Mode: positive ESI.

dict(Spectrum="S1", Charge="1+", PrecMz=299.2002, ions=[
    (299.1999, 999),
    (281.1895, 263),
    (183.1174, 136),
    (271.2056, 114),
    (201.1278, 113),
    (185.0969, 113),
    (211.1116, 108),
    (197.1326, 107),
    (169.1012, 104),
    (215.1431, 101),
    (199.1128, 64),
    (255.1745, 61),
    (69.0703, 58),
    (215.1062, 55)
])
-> [M+H-H2O]+ of C20H28O3; probably 15-deoxy-PGJ2, CCCCCC=CC=C1C(=O)C=CC1CC=CCCCC(=O)O or a near isomer. Confidence 0.70. Retention 4.5 min.
Fragment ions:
- 69.0703 = C5H9+
- 169.1012 = C13H13+ (loss of C7H14O2)
- 183.1174 = C14H15+ (loss of C6H12O2)
- 185.0969 = C13H13O+ (loss of C7H14O)
- 197.1326 = C15H17+ (loss of C5H10O2)
- 199.1128 = C14H15O+ (loss of C6H12O)
- 201.1278 = C14H17O+ (loss of C6H10O)
- 211.1116 = C15H15O+ (loss of C5H12O)
- 215.1062 = C14H15O2+ (loss of C6H12)
- 215.1431 = C15H19O+ (loss of C5H8O)
- 255.1745 = C18H23O+ (loss of C2H4O)
- 271.2056 = C19H27O+ (loss of CO)
- 281.1895 = C20H25O+ (loss of H2O)
- 299.1999 = C20H27O2+ (precursor)
Structure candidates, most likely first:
- 15-deoxy-PGJ2, CCCCCC=CC=C1C(=O)C=CC1CC=CCCCC(=O)O as [M+H-H2O]+: 34%
- Prostaglandin J2, CCCCCC(O)C=CC1C(=O)C=CC1CC=CCCCC(=O)O as [M+H-2H2O]+: 17%
- CCCCCC=CC=C1C(=O)CC(O)C1CC=CCCCC(=O)O as [M+H-2H2O]+: 7%
- 15-deoxy-Delta(12,14)-prostaglandin A2, CCCCCC=CC=C1C=CC(=O)C1CC=CCCCC(=O)O as [M+H-H2O]+: 5%
- none of these: 37%

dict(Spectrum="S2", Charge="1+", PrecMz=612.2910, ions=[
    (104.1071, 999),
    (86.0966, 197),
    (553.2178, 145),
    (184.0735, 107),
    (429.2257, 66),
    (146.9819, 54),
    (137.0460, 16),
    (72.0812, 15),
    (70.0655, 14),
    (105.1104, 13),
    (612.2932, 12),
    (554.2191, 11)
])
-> Ion formula probably C28H48NNaO10P+. Confidence 0.66. Retention 4.5 min.
Fragment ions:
- 86.0966 = C5H12N+
- 104.1071 = C5H14NO+
- 146.9819 = C2H5NaO4P+
- 553.2178 = C25H39NaO10P+ (loss of C3H9N)
- 612.2932 = C28H48NNaO10P+ (precursor)

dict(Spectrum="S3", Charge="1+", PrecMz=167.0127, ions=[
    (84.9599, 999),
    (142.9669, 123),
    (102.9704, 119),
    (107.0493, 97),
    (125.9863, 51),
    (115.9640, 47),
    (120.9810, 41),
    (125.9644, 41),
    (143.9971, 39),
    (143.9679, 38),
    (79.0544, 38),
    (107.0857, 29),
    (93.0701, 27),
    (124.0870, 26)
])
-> Reads as inorganic or metal-containing ion. Confidence 0.80. Retention 4.5 min.

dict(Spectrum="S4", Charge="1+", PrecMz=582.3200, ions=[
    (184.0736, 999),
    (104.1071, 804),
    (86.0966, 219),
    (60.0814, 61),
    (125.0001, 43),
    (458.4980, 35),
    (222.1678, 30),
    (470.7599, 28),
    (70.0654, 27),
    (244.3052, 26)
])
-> Ion formula probably C30H49NO8P+. Class: Glycerophospholipids. Confidence 0.76. Retention 4.5 min.
Fragment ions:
- 60.0814 = C3H10N+
- 86.0966 = C5H12N+
- 104.1071 = C5H14NO+
- 125.0001 = C2H6O4P+
- 184.0736 = C5H15NO4P+

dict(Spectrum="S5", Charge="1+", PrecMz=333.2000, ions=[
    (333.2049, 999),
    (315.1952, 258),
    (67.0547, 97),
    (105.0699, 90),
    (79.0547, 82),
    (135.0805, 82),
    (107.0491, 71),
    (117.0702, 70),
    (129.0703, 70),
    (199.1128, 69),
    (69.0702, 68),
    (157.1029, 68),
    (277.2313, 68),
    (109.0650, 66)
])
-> Low-mass fragments fit 135.0805 C9H11O+, 129.0703 C10H9+, 117.0702 C9H9+, 109.0650 C7H9O+, 107.0491 C7H7O+, 105.0699 C8H9+, 79.0547 C6H7+, 69.0702 C5H9+, 67.0547 C5H7+. Retention 4.5 min.

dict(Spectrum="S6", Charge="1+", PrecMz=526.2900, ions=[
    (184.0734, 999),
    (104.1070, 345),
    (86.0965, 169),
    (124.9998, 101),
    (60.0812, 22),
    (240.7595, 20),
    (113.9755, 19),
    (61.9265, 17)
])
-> Low-mass fragments fit 104.1070 C5H14NO+, 86.0965 C5H12N+. Commonly read as 104.1070 (choline), though other structures fit. Retention 4.5 min.

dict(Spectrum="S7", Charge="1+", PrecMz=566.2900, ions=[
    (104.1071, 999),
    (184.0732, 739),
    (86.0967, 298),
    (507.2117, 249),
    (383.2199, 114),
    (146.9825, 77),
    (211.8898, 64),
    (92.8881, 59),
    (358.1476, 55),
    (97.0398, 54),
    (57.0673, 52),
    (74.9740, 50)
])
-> Low-mass fragments fit 104.1071 C5H14NO+, 97.0398 C4H5N2O+, 86.0967 C5H12N+. Commonly read as 104.1071 (choline), though other structures fit. Retention 4.5 min.

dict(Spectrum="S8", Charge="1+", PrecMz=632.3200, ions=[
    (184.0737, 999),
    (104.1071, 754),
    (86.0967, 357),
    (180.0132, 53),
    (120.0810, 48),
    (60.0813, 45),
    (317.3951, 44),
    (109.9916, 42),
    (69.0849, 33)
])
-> Ion formula probably C30H51NO11P+. Another ion of the same compound would help confirm this. Confidence 0.60. Retention 4.6 min.
Fragment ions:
- 60.0813 = C3H10N+
- 86.0967 = C5H12N+
- 104.1071 = C5H14NO+
- 120.0810 = C8H10N+
- 180.0132 = C4H6NO7+
- 184.0737 = C5H15NO4P+

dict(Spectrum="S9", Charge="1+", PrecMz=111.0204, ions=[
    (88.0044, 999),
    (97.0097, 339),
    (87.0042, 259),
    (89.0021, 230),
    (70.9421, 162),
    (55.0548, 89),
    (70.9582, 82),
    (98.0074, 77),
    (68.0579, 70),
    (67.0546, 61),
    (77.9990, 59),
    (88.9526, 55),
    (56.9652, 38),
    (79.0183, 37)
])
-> Not annotated. Retention 4.6 min.

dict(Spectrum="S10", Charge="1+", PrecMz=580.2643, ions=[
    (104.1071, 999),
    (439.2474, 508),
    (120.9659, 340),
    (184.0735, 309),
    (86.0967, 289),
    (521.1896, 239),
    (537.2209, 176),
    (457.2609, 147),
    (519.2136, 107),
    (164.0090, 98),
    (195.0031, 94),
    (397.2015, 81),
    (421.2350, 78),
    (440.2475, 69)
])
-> Losses from the precursor: C2H8NO4P to 439.2474. Low-mass fragments fit 104.1071 C5H14NO+, 86.0967 C5H12N+. Commonly read as 104.1071 (choline), though other structures fit. Retention 4.6 min.

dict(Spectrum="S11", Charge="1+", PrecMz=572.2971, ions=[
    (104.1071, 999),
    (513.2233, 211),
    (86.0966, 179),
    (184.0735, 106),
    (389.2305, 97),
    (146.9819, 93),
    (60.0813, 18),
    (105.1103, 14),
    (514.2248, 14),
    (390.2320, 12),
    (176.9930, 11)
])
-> Ion formula probably C26H48NNaO9P+. Confidence 0.56. Retention 4.6 min.
Fragment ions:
- 86.0966 = C5H12N+
- 104.1071 = C5H14NO+
- 146.9819 = C2H5NaO4P+
- 513.2233 = C23H39NaO9P+ (loss of C3H9N)

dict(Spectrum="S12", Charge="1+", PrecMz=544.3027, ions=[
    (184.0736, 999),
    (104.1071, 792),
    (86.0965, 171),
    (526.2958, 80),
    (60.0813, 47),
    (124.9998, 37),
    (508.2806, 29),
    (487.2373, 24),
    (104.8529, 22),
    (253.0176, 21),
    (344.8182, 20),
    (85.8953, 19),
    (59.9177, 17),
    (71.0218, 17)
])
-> Low-mass fragments fit 104.1071 C5H14NO+, 86.0965 C5H12N+. Commonly read as 104.1071 (choline), though other structures fit. Retention 4.6 min.

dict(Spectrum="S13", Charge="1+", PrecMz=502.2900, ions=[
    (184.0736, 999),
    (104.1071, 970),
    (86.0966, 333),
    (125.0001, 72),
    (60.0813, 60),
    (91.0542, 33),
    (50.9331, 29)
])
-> Ion formula probably C25H45NO7P+. Confidence 0.55. Retention 4.6 min.
Fragment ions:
- 60.0813 = C3H10N+
- 86.0966 = C5H12N+
- 104.1071 = C5H14NO+
- 125.0001 = C2H6O4P+
- 184.0736 = C5H15NO4P+

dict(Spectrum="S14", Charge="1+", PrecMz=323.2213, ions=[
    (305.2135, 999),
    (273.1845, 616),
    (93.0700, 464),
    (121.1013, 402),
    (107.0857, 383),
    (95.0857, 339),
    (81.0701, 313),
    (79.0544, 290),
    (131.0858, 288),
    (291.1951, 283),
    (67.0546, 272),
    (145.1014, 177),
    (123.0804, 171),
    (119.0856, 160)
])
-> Composition C19H31O4+; not identified further. Confidence 1.00. Retention 4.7 min.
Fragment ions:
- 67.0546 = C5H7+
- 79.0544 = C6H7+
- 81.0701 = C6H9+
- 93.0700 = C7H9+
- 95.0857 = C7H11+
- 107.0857 = C8H11+
- 119.0856 = C9H11+
- 121.1013 = C9H13+
- 123.0804 = C8H11O+
- 131.0858 = C10H11+ (loss of C9H20O4)
- 145.1014 = C11H13+ (loss of C8H18O4)
- 273.1845 = C18H25O2+ (loss of CH6O2)
- 291.1951 = C18H27O3+ (loss of CH4O)

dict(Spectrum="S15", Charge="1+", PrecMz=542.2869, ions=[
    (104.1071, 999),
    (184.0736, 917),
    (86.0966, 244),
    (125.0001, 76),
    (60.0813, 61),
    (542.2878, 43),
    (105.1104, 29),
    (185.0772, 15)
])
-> Low-mass fragments fit 104.1071 C5H14NO+, 86.0966 C5H12N+, 60.0813 C3H10N+. Commonly read as 104.1071 (choline), though other structures fit. Formula candidates: C27H45NO8P+ (91% of fragment height). Retention 4.7 min.

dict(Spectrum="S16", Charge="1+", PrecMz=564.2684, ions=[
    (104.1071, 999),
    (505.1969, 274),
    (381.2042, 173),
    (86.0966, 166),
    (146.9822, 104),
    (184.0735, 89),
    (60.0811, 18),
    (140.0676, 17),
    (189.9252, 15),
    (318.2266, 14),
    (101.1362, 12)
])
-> A weak lead: PC 16:0;O, C24H48NO9P, [M+K]+. Confidence 0.75. Retention 4.7 min.
Fragment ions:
- 86.0966 = C5H12N+
- 104.1071 = C5H14NO+
- 505.1969 = C21H39KO9P+ (loss of C3H9N)

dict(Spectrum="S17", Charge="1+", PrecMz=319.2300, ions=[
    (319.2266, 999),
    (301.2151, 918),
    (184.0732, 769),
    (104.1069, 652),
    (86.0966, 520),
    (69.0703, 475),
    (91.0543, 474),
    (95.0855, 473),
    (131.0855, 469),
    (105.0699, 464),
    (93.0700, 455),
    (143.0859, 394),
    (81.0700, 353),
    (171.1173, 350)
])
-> Low-mass fragments fit 105.0699 C8H9+, 104.1069 C5H14NO+, 95.0855 C7H11+, 93.0700 C7H9+, 91.0543 C7H7+, 86.0966 C5H12N+, 81.0700 C6H9+, 69.0703 C5H9+. Commonly read as 104.1069 (choline), 91.0543 (benzyl or tropylium), though other structures fit. Retention 4.7 min.

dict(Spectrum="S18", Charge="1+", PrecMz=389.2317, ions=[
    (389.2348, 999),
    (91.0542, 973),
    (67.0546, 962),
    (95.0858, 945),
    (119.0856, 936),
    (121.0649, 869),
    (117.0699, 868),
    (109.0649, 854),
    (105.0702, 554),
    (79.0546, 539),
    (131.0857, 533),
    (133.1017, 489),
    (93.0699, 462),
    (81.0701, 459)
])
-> A weak lead: FA 22:7;O3 methyl ester, C23H32O5, [M+H]+. Confidence 0.60. Retention 4.7 min.
Fragment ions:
- 67.0546 = C5H7+
- 79.0546 = C6H7+
- 81.0701 = C6H9+
- 91.0542 = C7H7+
- 93.0699 = C7H9+
- 95.0858 = C7H11+
- 105.0702 = C8H9+
- 109.0649 = C7H9O+
- 117.0699 = C9H9+
- 119.0856 = C9H11+
- 121.0649 = C8H9O+
- 131.0857 = C10H11+
- 133.1017 = C10H13+
- 389.2348 = C23H33O5+ (precursor)

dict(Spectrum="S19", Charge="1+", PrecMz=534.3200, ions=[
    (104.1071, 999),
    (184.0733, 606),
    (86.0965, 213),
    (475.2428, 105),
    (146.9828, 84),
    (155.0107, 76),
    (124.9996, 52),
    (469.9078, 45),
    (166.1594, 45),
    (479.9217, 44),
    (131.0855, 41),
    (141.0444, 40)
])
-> Probably PC 18:2, C26H48NO8P, as [M+H]+. Confidence 0.86. Retention 4.7 min.
Fragment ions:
- 86.0965 = C5H12N+
- 104.1071 = C5H14NO+
- 124.9996 = C2H6O4P+
- 131.0855 = C10H11+
- 155.0107 = C3H8O5P+
- 166.1594 = C11H20N+
- 184.0733 = C5H15NO4P+

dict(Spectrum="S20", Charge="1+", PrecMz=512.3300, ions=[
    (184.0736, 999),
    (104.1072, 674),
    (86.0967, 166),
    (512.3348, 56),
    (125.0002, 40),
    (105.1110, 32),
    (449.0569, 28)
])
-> Low-mass fragments fit 104.1072 C5H14NO+, 86.0967 C5H12N+. Commonly read as 104.1072 (choline), though other structures fit. Retention 4.8 min.

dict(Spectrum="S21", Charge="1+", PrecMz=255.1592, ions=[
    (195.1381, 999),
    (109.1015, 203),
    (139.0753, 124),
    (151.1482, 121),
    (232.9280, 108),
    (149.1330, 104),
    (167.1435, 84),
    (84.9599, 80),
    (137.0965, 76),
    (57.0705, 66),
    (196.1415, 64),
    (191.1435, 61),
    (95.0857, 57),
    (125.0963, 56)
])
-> Ion C14H23O4+, likely [M+H]+ of C14H22O4; structure open. Confidence 0.89. Retention 4.8 min.
Fragment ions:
- 57.0705 = C4H9+ (loss of C10H14O4)
- 95.0857 = C7H11+ (loss of C7H12O4)
- 109.1015 = C8H13+ (loss of C6H10O4)
- 125.0963 = C8H13O+ (loss of C6H10O3)
- 137.0965 = C9H13O+ (loss of C5H10O3)
- 139.0753 = C8H11O2+ (loss of C6H12O2)
- 149.1330 = C11H17+ (loss of C3H6O4)
- 151.1482 = C11H19+ (loss of C3H4O4)
- 167.1435 = C11H19O+ (loss of C3H4O3)
- 191.1435 = C13H19O+ (loss of CH2O2 + H2O)
- 195.1381 = C12H19O2+ (loss of C2H4O2)

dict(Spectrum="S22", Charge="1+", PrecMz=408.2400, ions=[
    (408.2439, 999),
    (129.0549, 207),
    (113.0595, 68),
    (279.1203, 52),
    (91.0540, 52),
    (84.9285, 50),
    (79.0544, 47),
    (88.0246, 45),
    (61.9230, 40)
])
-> Ion formula probably C22H35ClN3O2+. This scan alone may not settle the call. Retention 4.8 min.

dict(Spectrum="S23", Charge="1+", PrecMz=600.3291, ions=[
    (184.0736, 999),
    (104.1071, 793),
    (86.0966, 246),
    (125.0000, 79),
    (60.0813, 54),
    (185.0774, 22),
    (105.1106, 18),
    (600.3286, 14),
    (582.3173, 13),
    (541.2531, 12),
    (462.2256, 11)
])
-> Ion C30H51NO9P+, likely [M+H]+ of C30H50NO9P; structure open. Class: Glycerophospholipids. Confidence 0.73. Retention 4.8 min.
Fragment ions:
- 60.0813 = C3H10N+
- 86.0966 = C5H12N+
- 104.1071 = C5H14NO+
- 125.0000 = C2H6O4P+
- 184.0736 = C5H15NO4P+
- 600.3286 = C30H51NO9P+ (precursor)

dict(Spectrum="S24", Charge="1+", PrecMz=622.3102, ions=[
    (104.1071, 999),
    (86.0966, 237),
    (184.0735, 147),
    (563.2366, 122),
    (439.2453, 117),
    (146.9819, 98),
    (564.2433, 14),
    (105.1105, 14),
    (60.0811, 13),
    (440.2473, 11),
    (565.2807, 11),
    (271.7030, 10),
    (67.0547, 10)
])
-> A weak lead: PC 22:5;O, C30H50NO9P, [M+Na]+. Confidence 0.63. Retention 4.8 min.
Fragment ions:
- 86.0966 = C5H12N+
- 104.1071 = C5H14NO+
- 146.9819 = C2H5NaO4P+
- 563.2366 = C27H41NaO9P+ (loss of C3H9N)

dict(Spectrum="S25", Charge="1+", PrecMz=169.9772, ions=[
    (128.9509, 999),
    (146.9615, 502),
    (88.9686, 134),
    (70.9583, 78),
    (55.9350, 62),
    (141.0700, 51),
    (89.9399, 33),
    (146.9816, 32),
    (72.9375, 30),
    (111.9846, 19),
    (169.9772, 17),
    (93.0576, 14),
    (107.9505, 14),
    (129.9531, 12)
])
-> Reads as inorganic or metal-containing ion. Confidence 0.80. Retention 4.8 min.

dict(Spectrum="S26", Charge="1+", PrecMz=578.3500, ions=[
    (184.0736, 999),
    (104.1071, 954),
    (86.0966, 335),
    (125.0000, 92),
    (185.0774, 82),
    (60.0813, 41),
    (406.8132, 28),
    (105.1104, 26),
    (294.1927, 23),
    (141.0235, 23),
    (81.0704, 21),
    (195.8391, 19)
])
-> Low-mass fragments fit 104.1071 C5H14NO+, 86.0966 C5H12N+. Commonly read as 104.1071 (choline), though other structures fit. Retention 4.8 min.

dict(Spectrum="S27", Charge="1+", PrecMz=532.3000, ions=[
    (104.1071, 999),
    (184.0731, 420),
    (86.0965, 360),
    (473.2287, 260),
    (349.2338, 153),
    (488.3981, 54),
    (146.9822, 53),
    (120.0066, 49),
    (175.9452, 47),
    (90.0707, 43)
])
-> Ion C24H48NNaO8P+, likely [M+Na]+ of C24H48NO8P; structure open. Confidence 0.94. Retention 4.8 min.
Fragment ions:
- 86.0965 = C5H12N+
- 104.1071 = C5H14NO+
- 146.9822 = C2H5NaO4P+
- 349.2338 = C19H34NaO4+ (loss of C5H14NO4P)
- 473.2287 = C21H39NaO8P+ (loss of C3H9N)

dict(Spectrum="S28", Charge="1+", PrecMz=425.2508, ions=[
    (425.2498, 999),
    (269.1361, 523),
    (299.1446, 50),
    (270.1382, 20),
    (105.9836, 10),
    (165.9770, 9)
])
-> Ion formula probably C21H38NaO7+. This scan alone may not settle the call. Confidence 0.83. Retention 4.8 min.
Fragment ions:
- 269.1361 = C12H22NaO5+ (loss of C9H16O2)
- 425.2498 = C21H38NaO7+ (precursor)

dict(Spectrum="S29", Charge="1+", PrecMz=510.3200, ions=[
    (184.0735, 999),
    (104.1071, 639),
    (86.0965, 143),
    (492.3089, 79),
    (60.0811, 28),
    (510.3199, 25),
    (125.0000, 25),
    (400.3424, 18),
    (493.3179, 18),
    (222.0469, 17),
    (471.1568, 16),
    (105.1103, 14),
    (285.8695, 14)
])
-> A weak lead: LPC 16:1;O, C24H48NO8P, [M+H]+. Confidence 0.95. Retention 4.8 min.
Fragment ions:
- 86.0965 = C5H12N+
- 104.1071 = C5H14NO+
- 184.0735 = C5H15NO4P+
- 492.3089 = C24H47NO7P+ (loss of H2O)
- 510.3199 = C24H49NO8P+ (precursor)

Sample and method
Source: Mus musculus
Acquired on: Q Exactive
Preparation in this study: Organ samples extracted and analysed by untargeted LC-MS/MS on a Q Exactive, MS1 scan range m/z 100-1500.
Sex: female
Material: heart
Dataset: ABX 3D Mouse Plates 22-28
Tags: 3DMouse
